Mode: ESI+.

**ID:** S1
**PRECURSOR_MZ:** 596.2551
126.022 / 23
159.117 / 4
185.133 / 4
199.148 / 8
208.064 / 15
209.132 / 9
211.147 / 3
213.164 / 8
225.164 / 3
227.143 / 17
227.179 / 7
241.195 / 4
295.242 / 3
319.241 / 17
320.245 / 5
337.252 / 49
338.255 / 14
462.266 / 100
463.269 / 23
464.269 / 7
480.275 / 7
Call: [M+H]+ of C26H45NO10S2; a weak lead is 3-Sulfocholyltaurine, CC(CCC(=O)NCCS(=O)(=O)O)C1CCC2C3C(O)CC4CC(OS(=O)(=O)O)CCC4(C)C3CC(O)C12C or something close to it. Likely class: Steroids and steroid derivatives. Confidence 0.53. Eluted at 2.1 min.
Structure candidates for C26H45NO10S2 [M+H]+, most likely first: 0.40 3-Sulfocholyltaurine, CC(CCC(=O)NCCS(=O)(=O)O)C1CCC2C3C(O)CC4CC(OS(=O)(=O)O)CCC4(C)C3CC(O)C12C; 0.13 CC(CCC(=O)NCCS(=O)(=O)O)C1CCC2C3C(OS(=O)(=O)O)CC4CC(O)CCC4(C)C3CC(O)C12C; 0.06 CC(CCC(=O)NCCS(=O)(=O)O)C1CCC2C3C(OS(=O)(=O)O)C(O)C4CC(O)CCC4(C)C3CCC12C; 0.41 none of these
Peak formulas, by exact mass: 337.252 = C24H33O+; 319.241 = C24H31+; 241.195 = C18H25+; 227.179 = C17H23+; 227.143 = C16H19O+; 213.164 = C16H21+; 209.132 = C16H17+; 208.064 = C7H14NO4S+; 199.148 = C15H19+; 159.117 = C12H15+; 126.022 = C2H8NO3S+

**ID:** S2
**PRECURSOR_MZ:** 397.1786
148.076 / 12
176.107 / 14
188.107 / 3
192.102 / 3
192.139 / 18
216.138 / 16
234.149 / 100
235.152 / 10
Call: Ion formula probably C19H29N2O5S+. Confidence 0.56. Eluted at 2.1 min.
Peak formulas, by exact mass: 234.149 = C14H20NO2+; 216.138 = C14H18NO+; 192.139 = C12H18NO+; 176.107 = C11H14NO+; 148.076 = C9H10NO+

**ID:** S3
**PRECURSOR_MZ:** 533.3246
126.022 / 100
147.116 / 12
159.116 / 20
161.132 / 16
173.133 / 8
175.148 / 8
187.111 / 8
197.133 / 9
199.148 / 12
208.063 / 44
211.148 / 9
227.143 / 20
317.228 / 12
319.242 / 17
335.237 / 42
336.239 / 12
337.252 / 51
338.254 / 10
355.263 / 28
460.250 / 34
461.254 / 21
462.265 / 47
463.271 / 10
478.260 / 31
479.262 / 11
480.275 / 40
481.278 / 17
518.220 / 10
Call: Likely formula C26H45NO7S ([M+NH4]+, ion C26H49N2O7S+). Likely class: Steroids and steroid derivatives. Confidence 0.92. Eluted at 2.2 min.
Structure candidates for C26H45NO7S [M+NH4]+, most likely first: 0.30 taurohyocholic acid, CC(CCC(=O)NCCS(=O)(=O)O)C1CCC2C3C(O)C(O)C4CC(O)CCC4(C)C3CCC12C; 0.11 CC(CCC(=O)NCCS(=O)(=O)O)C1CCC2C3(O)CCC4CC(O)CCC4(C)C3CC(O)C12C; 0.05 CC(CCC(=O)NCCS(=O)(=O)O)C1CCC2(O)C3C(O)CC4CC(O)CCC4(C)C3CCC12C; 0.05 CC(CCC(=O)NCCS(=O)(=O)O)C1CCC2C3C(O)CC4CC(O)CCC4(C)C3(O)CCC12C; 0.49 none of these
Peak formulas, by exact mass: 480.275 = C26H42NO5S+; 462.265 = C26H40NO4S+; 461.254 = C23H41O7S+; 317.228 = C16H33N2O2S+; 227.143 = C16H19O+; 211.148 = C16H19+; 208.063 = C7H14NO4S+; 199.148 = C15H19+; 197.133 = C15H17+; 187.111 = C13H15O+; 175.148 = C13H19+; 173.133 = C13H17+; 161.132 = C12H17+; 159.116 = C12H15+; 147.116 = C11H15+; 126.022 = C2H8NO3S+

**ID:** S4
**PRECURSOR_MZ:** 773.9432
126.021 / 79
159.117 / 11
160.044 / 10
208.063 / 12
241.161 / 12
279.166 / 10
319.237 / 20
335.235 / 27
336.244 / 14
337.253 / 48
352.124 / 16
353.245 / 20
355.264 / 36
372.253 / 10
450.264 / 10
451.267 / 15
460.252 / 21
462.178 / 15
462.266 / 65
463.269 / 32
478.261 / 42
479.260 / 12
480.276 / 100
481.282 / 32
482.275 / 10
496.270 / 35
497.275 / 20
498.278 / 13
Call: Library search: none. No confident formula. Small ions: 159.117 C12H15+. Eluted at 2.2 min.

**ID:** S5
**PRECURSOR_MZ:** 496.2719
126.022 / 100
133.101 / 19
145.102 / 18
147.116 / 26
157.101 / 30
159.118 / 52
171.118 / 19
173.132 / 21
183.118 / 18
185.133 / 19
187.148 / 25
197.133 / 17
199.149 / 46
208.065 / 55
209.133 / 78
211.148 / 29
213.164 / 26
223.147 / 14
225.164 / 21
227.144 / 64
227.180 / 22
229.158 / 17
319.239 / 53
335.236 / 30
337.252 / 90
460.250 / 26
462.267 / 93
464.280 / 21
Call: Likely formula C26H43NO7S ([M+H-H2O]+, ion C26H42NO6S+). Likely class: Steroids and steroid derivatives. Confidence 0.76. Eluted at 2.2 min.
Structure candidates, most likely first: 0.10 CC(CCC(=O)NCCS(=O)(=O)O)C1CCC2C3=CCC4CC(O)CCC4(C)C3=CC(O)C21C as [M+H]+ (in silico); 0.09 CC(CCC(=O)NCCS(=O)(=O)O)C1CCC2C3C(O)CC4CC(=O)CCC4(C)C3CC(O)C12C as [M+H-H2O]+; 0.81 none of these
Peak formulas, by exact mass: 460.250 = C26H38NO4S+; 337.252 = C24H33O+; 335.236 = C24H31O+; 319.239 = C24H31+; 229.158 = C16H21O+; 227.180 = C17H23+; 227.144 = C16H19O+; 225.164 = C17H21+; 223.147 = C17H19+; 213.164 = C16H21+; 211.148 = C16H19+; 209.133 = C16H17+; 208.065 = C7H14NO4S+; 199.149 = C15H19+; 197.133 = C15H17+; 187.148 = C14H19+; 185.133 = C14H17+; 183.118 = C14H15+; 173.132 = C13H17+; 159.118 = C12H15+; 157.101 = C12H13+; 147.116 = C11H15+; 145.102 = C11H13+; 133.101 = C10H13+; 126.022 = C2H8NO3S+

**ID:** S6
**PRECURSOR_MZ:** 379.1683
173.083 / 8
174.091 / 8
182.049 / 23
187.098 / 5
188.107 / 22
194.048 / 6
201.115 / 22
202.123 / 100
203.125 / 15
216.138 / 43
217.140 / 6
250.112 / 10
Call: Ion formula probably C19H27N2O4S+. This scan alone may not settle the call. Confidence 0.73. Eluted at 2.4 min.
Peak formulas, by exact mass: 250.112 = C10H20NO4S+; 216.138 = C14H18NO+; 202.123 = C13H16NO+; 194.048 = C6H12NO4S+; 188.107 = C12H14NO+; 182.049 = C5H12NO4S+; 174.091 = C11H12NO+

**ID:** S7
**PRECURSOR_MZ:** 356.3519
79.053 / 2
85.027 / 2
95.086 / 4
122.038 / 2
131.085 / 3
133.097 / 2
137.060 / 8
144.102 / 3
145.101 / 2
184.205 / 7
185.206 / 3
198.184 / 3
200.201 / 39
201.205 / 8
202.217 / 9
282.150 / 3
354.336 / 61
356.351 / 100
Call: Ion formula C22H46NO2+; adduct and structure open. Eluted at 2.4 min.

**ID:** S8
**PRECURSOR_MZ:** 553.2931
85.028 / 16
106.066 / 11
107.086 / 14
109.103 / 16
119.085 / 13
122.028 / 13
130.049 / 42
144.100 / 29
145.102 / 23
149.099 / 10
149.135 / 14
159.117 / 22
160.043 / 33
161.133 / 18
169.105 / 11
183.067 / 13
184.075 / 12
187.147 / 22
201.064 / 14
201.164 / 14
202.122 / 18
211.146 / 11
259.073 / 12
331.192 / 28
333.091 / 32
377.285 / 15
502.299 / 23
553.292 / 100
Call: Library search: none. No confident formula. Small ions: 161.133 C12H17+, 159.117 C12H15+, 145.102 C11H13+, 130.049 C5H8NO3+, 107.086 C8H11+, 106.066 C7H8N+, 85.028 C4H5O2+. Eluted at 2.5 min.

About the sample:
Sample origin: Mus musculus
Mass spectrometer: impact
Genotype: ApoE knockout
Material: feces
Project: ApoE-Knockout Mice Hypoxia Antibiotics
